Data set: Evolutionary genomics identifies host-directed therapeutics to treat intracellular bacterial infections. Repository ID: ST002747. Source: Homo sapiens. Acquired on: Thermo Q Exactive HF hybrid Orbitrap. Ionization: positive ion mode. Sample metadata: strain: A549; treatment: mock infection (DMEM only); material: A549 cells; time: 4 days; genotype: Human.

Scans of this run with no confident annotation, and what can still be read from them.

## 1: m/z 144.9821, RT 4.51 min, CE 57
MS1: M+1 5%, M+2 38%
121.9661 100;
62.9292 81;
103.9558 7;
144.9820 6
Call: Reads as inorganic or metal-containing ion. Confidence 0.80.

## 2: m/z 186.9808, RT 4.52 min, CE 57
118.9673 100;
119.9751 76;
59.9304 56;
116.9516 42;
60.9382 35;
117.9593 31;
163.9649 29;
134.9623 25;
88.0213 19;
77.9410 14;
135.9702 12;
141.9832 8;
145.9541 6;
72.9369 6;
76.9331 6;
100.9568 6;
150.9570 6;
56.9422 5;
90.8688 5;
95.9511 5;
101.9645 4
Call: Reads as inorganic or metal-containing ion. Confidence 0.80.

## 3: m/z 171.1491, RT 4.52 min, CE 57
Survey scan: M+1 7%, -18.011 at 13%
72.0444 100 C3H6NO+ loss of C6H13N;
171.1493 92 precursor;
89.0709 61 C3H9N2O+ loss of C6H10;
55.0545 44 C4H7+;
88.9078 25;
83.0856 15 C6H11+ loss of C3H8N2O;
72.9371 12;
147.9446 11;
88.9317 6;
90.9478 6;
69.0701 5 C5H9+
Call: Likely 3-Cyclohexyl-1,1-dimethylurea, CN(C)C(=O)NC1CCCCC1 (C9H18N2O, [M+H]+). Confidence 0.71.
Structure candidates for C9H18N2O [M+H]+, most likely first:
3-Cyclohexyl-1,1-dimethylurea, CN(C)C(=O)NC1CCCCC1, p=0.71
none of these, p=0.29

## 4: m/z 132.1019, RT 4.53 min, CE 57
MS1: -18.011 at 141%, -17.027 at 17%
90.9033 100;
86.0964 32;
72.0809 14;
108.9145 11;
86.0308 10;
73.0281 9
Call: Ion C6H14NO2+, likely [M+H]+ of C6H13NO2; structure open. Some main peaks are unassigned, so the spectrum may be mixed.

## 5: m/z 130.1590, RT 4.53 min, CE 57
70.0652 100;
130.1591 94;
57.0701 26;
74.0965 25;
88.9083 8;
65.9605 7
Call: Composition C8H20N+; not identified further.

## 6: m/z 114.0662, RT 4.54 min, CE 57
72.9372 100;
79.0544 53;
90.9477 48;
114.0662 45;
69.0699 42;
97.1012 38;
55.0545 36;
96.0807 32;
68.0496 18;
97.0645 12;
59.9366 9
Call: Composition C4H8N3O+; not identified further. The spectrum may be mixed.

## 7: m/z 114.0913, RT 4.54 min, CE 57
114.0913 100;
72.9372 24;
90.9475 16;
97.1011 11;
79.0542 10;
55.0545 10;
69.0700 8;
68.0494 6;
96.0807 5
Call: Composition C6H12NO+; not identified further. The spectrum may be mixed.

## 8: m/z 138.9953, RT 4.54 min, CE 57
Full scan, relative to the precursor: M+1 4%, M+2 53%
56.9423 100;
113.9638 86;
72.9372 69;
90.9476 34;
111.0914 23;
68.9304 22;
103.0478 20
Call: Reads as inorganic or metal-containing ion. Confidence 0.80.

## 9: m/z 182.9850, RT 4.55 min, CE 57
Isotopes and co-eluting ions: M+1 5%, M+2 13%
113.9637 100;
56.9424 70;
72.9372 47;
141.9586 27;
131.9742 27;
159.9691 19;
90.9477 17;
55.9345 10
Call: Reads as inorganic or metal-containing ion. Confidence 0.80.

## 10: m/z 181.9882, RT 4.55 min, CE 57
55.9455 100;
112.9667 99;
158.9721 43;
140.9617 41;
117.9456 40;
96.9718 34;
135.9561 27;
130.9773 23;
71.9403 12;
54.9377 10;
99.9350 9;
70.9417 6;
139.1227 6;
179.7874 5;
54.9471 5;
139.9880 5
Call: Reads as inorganic or metal-containing ion. Confidence 0.80.

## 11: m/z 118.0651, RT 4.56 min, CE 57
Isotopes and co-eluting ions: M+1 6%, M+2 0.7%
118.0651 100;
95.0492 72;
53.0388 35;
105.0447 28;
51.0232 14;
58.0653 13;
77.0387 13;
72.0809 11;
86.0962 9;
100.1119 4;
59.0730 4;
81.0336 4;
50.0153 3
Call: Composition C8H8N+; not identified further.

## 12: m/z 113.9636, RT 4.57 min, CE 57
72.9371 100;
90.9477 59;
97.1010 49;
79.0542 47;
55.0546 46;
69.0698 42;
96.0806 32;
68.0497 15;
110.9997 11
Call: Probably not a sample metabolite as such: iron adduct ion, FeC2H4NO+. Confidence 0.97. The spectrum may be mixed.

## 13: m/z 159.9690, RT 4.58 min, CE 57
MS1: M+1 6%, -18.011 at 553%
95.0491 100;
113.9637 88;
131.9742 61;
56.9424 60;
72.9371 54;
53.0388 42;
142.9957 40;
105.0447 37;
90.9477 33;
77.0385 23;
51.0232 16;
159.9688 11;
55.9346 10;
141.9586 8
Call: Probably not a sample metabolite as such: iron adduct ion, FeC3H6NO3+. Confidence 0.97.

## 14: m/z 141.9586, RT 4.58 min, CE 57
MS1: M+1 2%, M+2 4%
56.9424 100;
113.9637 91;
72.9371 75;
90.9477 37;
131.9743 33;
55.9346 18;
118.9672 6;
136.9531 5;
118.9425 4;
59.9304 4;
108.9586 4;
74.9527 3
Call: Reads as inorganic or metal-containing ion. Confidence 0.80.

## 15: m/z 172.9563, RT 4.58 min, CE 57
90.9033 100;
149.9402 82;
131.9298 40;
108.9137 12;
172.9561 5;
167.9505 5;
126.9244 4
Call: Reads as inorganic or metal-containing ion. Confidence 0.80.

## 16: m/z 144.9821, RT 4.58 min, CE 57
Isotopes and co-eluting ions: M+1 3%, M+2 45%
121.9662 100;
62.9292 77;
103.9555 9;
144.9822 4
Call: Reads as inorganic or metal-containing ion. Confidence 0.80.

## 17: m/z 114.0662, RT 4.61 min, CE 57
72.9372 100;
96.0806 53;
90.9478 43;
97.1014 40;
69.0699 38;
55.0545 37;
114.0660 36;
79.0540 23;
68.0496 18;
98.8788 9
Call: Ion formula probably C4H8N3O+. The spectrum may be mixed.

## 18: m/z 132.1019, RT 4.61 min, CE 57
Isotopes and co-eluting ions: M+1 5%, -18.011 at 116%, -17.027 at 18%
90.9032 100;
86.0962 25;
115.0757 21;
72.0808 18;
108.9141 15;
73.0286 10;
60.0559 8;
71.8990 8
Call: Ion C6H14NO2+, likely [M+H]+ of C6H13NO2; structure open. Some main peaks are unassigned, so the spectrum may be mixed.

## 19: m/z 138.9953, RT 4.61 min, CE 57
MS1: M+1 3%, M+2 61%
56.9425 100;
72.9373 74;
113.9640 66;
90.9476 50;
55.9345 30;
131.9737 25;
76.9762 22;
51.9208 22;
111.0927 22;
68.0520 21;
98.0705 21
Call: Reads as inorganic or metal-containing ion. Confidence 0.80.
